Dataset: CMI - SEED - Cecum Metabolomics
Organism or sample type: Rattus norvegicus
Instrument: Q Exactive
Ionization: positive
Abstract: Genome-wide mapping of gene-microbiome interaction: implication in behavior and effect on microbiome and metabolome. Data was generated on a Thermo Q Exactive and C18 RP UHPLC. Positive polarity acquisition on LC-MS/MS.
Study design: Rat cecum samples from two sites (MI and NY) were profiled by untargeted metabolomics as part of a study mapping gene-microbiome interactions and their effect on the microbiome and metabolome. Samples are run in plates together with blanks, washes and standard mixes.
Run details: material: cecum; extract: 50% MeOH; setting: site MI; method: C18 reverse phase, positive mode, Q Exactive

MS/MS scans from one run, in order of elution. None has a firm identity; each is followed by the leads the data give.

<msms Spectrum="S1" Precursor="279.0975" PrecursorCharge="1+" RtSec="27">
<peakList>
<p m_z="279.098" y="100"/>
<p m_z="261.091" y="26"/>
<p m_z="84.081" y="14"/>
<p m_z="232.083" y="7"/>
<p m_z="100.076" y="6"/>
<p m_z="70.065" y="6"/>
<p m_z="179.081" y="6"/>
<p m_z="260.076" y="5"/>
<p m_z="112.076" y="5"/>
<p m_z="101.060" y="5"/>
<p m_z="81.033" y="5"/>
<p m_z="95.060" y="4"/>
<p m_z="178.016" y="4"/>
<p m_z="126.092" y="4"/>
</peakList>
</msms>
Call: Low-mass fragments fit 112.076 C6H10NO+, 101.060 C5H9O2+, 100.076 C5H10NO+, 95.060 C5H7N2+, 84.081 C5H10N+, 81.033 C5H5O+, 70.065 C4H8N+.

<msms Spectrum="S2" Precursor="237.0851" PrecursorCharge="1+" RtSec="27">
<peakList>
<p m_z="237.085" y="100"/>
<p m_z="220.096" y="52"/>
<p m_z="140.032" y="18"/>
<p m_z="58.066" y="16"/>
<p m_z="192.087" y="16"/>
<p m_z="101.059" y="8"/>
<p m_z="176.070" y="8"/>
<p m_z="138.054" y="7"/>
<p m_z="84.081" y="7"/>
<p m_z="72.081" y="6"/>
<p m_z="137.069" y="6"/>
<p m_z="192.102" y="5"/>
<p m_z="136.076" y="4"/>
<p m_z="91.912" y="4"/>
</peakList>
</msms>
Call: Tentative composition C9H14N2NaO4+. Class: Carboxylic acids and derivatives.
Peak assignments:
237.085 precursor
140.032 C4H7NNaO3+ (loss of C5H7NO)
138.054 C7H8NO2+ (loss of C2H6NNaO2)
137.069 C5H10N2NaO+
136.076 C8H10NO+
101.059 C5H9O2+
84.081 C5H10N+
72.081 C4H10N+
58.066 C3H8N+

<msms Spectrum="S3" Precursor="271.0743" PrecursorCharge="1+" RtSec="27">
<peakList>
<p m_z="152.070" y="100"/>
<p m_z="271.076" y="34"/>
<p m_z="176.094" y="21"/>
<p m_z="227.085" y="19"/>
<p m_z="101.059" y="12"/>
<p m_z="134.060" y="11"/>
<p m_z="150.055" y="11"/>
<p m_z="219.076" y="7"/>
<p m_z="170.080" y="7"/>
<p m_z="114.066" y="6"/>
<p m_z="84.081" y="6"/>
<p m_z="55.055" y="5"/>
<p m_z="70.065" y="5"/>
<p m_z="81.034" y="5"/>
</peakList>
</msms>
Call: Tentative composition C11H15N2O4S+.
Ranked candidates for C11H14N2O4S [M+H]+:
Cc1ncc(CO)c(C2NC(C(=O)O)CS2)c1O 33%
none of these 67%
Peak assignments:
271.076 precursor
227.085 C10H15N2O2S+ (loss of CO2)
219.076 C11H11N2O3+ (loss of H4OS)
176.094 C10H12N2O+•
170.080 C8H12NO3+
152.070 C8H10NO2+
150.055 C8H8NO2+
134.060 C8H8NO+
101.059 C5H9O2+
84.081 C5H10N+
81.034 C5H5O+
70.065 C4H8N+
55.055 C4H7+

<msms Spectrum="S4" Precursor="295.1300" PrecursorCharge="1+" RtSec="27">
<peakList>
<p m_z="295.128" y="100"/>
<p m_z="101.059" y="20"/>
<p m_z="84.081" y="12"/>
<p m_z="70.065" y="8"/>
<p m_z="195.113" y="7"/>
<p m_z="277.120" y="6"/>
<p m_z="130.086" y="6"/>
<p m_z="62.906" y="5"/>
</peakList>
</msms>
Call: Mass differences fit H2O to 277.120. Low-mass fragments fit 130.086 C6H12NO2+, 101.059 C5H9O2+, 84.081 C5H10N+, 70.065 C4H8N+.

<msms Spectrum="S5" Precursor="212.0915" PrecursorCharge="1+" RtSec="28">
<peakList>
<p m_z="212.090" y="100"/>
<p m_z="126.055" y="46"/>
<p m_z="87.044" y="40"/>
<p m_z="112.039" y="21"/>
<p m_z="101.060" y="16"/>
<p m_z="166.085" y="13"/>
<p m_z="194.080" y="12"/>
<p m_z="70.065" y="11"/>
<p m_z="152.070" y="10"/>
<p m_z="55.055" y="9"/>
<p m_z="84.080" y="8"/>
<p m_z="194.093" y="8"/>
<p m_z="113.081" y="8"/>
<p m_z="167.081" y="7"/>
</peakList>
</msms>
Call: C10H14NO4+; most likely C10H13NO4 as [M+H]+. No structure assigned.
Peak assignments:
212.090 precursor
194.080 C10H12NO3+ (loss of H2O)
152.070 C8H10NO2+ (loss of C2H4O2)
126.055 C6H8NO2+ (loss of C4H6O2)
112.039 C5H6NO2+
101.060 C5H9O2+
87.044 C4H7O2+
84.080 C5H10N+
70.065 C4H8N+
55.055 C4H7+

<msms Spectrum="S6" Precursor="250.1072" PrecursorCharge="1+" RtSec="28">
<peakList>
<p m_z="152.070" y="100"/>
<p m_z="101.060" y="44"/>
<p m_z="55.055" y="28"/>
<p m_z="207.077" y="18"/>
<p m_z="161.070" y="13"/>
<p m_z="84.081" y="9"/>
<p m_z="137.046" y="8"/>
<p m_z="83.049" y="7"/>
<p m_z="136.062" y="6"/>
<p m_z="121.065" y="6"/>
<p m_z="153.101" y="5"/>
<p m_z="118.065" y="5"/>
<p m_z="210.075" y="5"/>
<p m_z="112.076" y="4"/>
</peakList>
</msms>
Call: Tentative composition C13H16NO4+. Another ion of the same compound would help confirm this.
Peak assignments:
152.070 C8H10NO2+ (loss of C5H6O2)
121.065 C8H9O+
118.065 C8H8N+
112.076 C6H10NO+
101.060 C5H9O2+
84.081 C5H10N+
83.049 C5H7O+
55.055 C4H7+

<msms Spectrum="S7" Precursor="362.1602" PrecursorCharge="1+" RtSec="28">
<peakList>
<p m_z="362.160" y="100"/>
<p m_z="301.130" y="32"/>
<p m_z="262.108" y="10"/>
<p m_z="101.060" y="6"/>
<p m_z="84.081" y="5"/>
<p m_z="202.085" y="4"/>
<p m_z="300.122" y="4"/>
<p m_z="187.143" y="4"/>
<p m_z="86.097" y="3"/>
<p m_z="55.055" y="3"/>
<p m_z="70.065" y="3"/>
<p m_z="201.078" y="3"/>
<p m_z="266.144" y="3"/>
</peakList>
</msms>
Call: Tentative formulas, best first: C19H24NO6+, score 0.61. Under C19H24NO6+: fragment formulas: 262.108 C14H16NO4+, 202.085 C12H12NO2+, 101.060 C5H9O2+, 55.055 C4H7+.

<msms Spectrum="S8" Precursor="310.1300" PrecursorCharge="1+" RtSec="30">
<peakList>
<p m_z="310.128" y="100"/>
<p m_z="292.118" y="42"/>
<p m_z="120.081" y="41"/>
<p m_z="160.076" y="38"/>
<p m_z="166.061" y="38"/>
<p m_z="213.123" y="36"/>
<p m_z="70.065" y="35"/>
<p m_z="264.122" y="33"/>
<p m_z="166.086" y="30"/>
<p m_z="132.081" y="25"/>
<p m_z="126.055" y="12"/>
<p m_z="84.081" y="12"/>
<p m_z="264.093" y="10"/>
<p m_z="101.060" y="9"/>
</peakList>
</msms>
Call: Low-mass fragments fit 166.086 C9H12NO2+, 132.081 C9H10N+, 126.055 C6H8NO2+, 120.081 C8H10N+, 101.060 C5H9O2+, 84.081 C5H10N+, 70.065 C4H8N+.

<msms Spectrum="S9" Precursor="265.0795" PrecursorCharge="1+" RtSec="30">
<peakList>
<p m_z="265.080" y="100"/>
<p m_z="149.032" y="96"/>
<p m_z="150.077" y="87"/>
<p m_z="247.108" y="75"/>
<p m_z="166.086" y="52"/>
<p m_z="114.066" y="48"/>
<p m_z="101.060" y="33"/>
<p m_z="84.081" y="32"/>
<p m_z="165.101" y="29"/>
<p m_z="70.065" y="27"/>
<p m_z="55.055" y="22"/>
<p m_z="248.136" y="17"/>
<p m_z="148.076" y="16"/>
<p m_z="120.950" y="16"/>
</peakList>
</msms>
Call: [M+Na]+ of C10H14N2O5, probably Thymidine, Cc1cn(C2CC(O)C(CO)O2)c(=O)[nH]c1=O. Class: Pyrimidine nucleosides.
Ranked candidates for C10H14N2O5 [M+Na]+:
Thymidine, Cc1cn(C2CC(O)C(CO)O2)c(=O)[nH]c1=O 82%
none of these 18%
Peak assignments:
265.080 precursor
166.086 C9H12NO2+ (loss of CH2NNaO3)
149.032 C5H6N2NaO2+
148.076 C9H10NO+
101.060 C5H9O2+
84.081 C5H10N+
70.065 C4H8N+
55.055 C4H7+

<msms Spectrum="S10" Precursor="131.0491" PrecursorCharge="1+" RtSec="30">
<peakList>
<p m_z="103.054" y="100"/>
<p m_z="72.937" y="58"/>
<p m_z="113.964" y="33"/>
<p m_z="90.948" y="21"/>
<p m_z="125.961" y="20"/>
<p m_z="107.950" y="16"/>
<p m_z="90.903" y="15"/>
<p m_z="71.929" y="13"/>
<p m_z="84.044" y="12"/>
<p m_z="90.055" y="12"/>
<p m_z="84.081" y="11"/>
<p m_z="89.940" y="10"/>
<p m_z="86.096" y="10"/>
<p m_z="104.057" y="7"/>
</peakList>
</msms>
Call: Mass differences fit CO to 103.054. Low-mass fragments fit 103.054 C8H7+, 84.081 C5H10N+.

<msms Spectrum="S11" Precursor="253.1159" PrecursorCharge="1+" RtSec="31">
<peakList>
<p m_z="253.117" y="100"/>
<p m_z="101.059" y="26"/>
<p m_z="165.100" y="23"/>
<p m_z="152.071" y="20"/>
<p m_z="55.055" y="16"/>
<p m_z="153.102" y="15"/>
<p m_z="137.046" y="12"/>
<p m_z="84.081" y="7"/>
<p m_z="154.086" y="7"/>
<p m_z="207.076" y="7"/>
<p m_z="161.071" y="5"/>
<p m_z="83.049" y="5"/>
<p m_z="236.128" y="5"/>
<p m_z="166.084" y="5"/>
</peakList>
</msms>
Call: Low-mass fragments fit 154.086 C8H12NO2+, 153.102 C8H13N2O+, 101.059 C5H9O2+, 84.081 C5H10N+, 83.049 C5H7O+, 55.055 C4H7+. Tentative formulas, best first: C10H18N2NaO4+, score 0.09.

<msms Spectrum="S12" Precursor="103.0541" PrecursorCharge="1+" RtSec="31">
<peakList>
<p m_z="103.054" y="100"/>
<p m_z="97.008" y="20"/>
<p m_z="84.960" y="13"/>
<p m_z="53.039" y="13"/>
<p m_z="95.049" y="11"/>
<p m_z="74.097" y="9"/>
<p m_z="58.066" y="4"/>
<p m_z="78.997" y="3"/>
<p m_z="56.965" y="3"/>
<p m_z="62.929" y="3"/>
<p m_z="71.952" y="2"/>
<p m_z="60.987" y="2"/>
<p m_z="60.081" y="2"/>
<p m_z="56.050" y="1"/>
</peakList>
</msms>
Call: The ion is C8H7+. A better scan would help confirm this.

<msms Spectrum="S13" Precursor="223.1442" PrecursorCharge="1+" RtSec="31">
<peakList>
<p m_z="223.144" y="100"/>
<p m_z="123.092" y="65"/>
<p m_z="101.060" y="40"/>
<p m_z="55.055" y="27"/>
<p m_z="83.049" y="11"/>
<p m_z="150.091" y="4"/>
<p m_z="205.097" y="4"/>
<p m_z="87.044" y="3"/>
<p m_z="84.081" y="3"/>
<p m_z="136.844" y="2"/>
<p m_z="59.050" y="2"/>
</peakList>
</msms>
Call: Tentative composition C12H19N2O2+.
Peak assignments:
223.144 precursor
150.091 C9H12NO+ (loss of C3H7NO)
123.092 C7H11N2+
101.060 C5H9O2+
87.044 C4H7O2+
84.081 C5H10N+
83.049 C5H7O+
55.055 C4H7+

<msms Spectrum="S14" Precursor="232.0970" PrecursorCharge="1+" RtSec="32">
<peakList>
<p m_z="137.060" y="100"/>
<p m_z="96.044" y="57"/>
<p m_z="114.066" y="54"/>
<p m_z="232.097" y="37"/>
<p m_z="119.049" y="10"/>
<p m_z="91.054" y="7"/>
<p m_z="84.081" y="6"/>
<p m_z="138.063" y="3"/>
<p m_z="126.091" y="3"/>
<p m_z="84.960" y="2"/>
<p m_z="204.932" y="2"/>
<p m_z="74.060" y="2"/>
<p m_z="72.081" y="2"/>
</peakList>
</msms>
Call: Tentative composition C13H14NO3+.
Ranked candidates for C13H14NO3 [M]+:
Oc1ccc[n+](CCc2ccc(O)c(O)c2)c1 (in silico) 18%
none of these 82%
Peak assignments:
232.097 precursor
137.060 C8H9O2+ (loss of C5H5NO)
119.049 C8H7O+
96.044 C5H6NO+
91.054 C7H7+
84.081 C5H10N+

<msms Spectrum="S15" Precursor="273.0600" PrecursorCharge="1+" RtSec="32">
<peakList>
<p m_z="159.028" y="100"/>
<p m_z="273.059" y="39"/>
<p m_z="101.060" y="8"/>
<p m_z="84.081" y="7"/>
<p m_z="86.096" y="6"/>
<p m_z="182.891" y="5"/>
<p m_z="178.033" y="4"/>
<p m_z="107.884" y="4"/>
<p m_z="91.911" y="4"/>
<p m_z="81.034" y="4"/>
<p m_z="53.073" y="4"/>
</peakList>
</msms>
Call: C10H10N4NaO4+; most likely C10H10N4O4 as [M+Na]+. No structure assigned.
Ranked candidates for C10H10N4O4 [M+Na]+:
O=c1[nH]cnc2c1ncn2C1OC(CO)C2OC21 9%
O=c1[nH]cnc2c1ncn2C1OC(CO)=CC1O 3%
none of these 88%
Peak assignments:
273.059 precursor
159.028 C5H4N4NaO+
81.034 C5H5O+

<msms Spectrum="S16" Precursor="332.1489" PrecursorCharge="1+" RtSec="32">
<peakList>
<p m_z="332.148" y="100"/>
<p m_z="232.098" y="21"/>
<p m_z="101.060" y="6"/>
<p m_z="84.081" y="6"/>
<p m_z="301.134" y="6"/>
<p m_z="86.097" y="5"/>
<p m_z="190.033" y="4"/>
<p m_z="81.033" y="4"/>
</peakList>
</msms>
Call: The ion is C18H22NO5+.

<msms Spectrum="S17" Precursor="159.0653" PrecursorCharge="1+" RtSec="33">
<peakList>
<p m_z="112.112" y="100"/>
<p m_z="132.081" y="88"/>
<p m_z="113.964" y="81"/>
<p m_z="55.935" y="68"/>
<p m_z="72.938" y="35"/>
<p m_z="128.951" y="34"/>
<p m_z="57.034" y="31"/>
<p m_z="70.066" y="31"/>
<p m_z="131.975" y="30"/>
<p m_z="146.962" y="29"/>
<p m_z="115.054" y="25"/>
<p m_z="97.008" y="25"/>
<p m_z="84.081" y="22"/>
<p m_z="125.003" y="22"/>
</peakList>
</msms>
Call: Low-mass fragments fit 57.034 C3H5O+.

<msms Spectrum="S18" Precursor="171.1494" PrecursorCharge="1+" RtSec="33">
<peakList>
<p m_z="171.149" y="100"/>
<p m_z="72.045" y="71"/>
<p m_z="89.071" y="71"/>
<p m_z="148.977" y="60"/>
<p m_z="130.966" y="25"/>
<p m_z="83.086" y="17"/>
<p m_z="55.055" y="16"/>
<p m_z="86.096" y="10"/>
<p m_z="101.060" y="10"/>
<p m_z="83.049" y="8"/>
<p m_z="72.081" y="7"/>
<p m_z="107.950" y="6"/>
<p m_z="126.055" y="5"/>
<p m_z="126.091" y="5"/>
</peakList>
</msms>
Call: Tentatively 3-Cyclohexyl-1,1-dimethylurea, CN(C)C(=O)NC1CCCCC1 (C9H18N2O, [M+H]+).
Ranked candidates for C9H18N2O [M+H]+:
3-Cyclohexyl-1,1-dimethylurea, CN(C)C(=O)NC1CCCCC1 57%
none of these 43%
Peak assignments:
171.149 precursor
126.091 C7H12NO+ (loss of C2H7N)
89.071 C3H9N2O+ (loss of C6H10)
86.096 C5H12N+ (loss of C4H7NO)
83.086 C6H11+ (loss of C3H8N2O)
83.049 C5H7O+ (loss of C4H12N2)
72.081 C4H10N+ (loss of C5H9NO)
72.045 C3H6NO+ (loss of C6H13N)
55.055 C4H7+

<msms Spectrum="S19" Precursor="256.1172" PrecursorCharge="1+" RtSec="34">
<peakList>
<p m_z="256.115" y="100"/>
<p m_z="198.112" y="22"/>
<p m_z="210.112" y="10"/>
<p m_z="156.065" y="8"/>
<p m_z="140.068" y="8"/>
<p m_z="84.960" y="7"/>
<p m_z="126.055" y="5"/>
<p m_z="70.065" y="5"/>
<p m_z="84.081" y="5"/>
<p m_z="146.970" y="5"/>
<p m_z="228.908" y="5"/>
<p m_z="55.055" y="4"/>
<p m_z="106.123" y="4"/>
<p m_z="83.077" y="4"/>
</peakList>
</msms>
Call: Mass differences fit CH2O2 to 210.112. Tentative formulas, best first: C12H18NO5+, score 0.65. If right, neutral C12H17NO5, [M+H]+. Under C12H18NO5+: fragment formulas: 210.112 C11H16NO3+, 198.112 C10H16NO3+, 156.065 C7H10NO3+, 126.055 C6H8NO2+, 84.081 C5H10N+, 70.065 C4H8N+, 55.055 C4H7+.

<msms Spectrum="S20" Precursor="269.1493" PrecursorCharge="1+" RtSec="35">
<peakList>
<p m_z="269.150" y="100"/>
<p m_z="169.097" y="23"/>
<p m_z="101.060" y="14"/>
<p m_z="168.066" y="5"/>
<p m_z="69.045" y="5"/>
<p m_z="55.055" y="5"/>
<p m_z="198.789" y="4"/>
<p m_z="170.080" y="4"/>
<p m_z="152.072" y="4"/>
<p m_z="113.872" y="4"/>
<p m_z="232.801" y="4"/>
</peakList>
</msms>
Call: Tentative composition C13H21N2O4+. Another ion of the same compound would help confirm this.
Peak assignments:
269.150 precursor
170.080 C8H12NO3+ (loss of C5H9NO)
169.097 C8H13N2O2+
168.066 C8H10NO3+
101.060 C5H9O2+
69.045 C3H5N2+
55.055 C4H7+

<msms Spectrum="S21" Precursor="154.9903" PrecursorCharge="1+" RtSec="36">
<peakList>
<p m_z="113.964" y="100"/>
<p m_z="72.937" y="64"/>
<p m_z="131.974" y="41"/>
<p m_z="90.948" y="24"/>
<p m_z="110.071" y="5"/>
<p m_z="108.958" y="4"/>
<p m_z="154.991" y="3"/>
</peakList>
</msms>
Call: Likely inorganic or metal-containing ion.

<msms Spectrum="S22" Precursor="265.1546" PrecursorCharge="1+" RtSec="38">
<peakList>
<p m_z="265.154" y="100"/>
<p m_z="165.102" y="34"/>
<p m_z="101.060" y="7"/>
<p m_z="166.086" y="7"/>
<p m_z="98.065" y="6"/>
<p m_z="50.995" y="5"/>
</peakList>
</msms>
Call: Tentative composition C14H21N2O3+.
Peak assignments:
265.154 precursor
166.086 C9H12NO2+ (loss of C5H9NO)
165.102 C9H13N2O+
101.060 C5H9O2+

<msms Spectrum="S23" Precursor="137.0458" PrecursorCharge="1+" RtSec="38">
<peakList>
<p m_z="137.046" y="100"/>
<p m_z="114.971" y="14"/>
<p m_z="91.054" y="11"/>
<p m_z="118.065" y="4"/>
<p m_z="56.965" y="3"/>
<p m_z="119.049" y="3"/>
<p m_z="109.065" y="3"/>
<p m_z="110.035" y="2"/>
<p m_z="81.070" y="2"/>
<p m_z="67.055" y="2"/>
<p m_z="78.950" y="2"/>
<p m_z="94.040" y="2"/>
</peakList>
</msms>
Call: The ion is C5H5N4O+. A better scan would help confirm this.

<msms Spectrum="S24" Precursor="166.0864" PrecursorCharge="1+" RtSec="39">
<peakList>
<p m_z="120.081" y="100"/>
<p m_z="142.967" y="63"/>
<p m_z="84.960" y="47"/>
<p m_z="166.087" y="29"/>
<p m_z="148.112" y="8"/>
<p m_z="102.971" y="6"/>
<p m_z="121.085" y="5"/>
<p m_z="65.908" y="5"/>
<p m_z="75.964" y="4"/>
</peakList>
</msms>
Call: [M+H]+ of C9H11NO2, probably Phenylalanine, NC(Cc1ccccc1)C(=O)O.

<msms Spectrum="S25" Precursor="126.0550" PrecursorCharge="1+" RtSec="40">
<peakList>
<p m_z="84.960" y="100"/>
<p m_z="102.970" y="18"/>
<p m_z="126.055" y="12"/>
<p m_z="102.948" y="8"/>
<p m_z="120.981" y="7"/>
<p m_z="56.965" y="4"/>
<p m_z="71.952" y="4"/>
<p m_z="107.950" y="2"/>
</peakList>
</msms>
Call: The ion is C6H8NO2+. A better scan would help confirm this. Much of the strong signal is not assigned to this ion.

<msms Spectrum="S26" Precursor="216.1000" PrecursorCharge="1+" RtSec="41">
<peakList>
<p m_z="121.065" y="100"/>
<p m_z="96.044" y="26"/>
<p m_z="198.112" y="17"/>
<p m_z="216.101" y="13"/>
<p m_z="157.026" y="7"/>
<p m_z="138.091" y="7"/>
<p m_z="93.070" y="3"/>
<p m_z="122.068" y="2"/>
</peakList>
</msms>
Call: C13H14NO2+; most likely C13H13NO2 as [M+H]+. No structure assigned.
Peak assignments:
216.101 precursor
121.065 C8H9O+ (loss of C5H5NO)
96.044 C5H6NO+

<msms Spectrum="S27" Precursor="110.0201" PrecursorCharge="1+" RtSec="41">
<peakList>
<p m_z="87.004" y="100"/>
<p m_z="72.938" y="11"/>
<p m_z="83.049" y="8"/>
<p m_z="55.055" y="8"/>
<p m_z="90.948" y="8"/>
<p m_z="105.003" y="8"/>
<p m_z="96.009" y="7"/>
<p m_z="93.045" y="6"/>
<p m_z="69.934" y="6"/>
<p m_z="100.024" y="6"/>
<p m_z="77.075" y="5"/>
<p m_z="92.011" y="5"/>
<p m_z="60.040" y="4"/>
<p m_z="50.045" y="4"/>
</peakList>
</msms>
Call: Reads as magnesium adduct ion (MgC2H4N3O+). A better scan would help confirm this.

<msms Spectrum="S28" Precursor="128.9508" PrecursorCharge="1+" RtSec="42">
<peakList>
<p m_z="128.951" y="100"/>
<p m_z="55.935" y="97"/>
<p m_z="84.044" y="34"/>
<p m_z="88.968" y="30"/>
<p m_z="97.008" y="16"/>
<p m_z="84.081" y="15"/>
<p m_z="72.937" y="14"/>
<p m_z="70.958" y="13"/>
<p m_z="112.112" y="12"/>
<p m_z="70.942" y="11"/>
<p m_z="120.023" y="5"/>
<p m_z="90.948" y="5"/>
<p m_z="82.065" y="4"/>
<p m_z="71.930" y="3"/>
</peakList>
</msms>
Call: Likely inorganic or metal-containing ion.

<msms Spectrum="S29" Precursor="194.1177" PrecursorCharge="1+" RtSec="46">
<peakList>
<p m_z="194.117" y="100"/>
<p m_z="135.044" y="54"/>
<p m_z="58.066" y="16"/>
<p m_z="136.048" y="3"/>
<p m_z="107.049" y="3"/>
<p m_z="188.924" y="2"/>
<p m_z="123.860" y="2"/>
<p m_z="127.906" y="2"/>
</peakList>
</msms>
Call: Tentatively (4-carboxyphenyl)methyl-trimethylazanium, C[N+](C)(C)Cc1ccc(C(=O)O)cc1 (C11H16NO2, [M]+).
Ranked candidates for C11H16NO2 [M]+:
(4-carboxyphenyl)methyl-trimethylazanium, C[N+](C)(C)Cc1ccc(C(=O)O)cc1 58%
(3-carboxyphenyl)methyl-trimethylazanium, C[N+](C)(C)Cc1cccc(C(=O)O)c1 6%
none of these 36%
Peak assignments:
194.117 precursor
135.044 C8H7O2+ (loss of C3H9N)
107.049 C7H7O+ (loss of C4H9NO)
58.066 C3H8N+
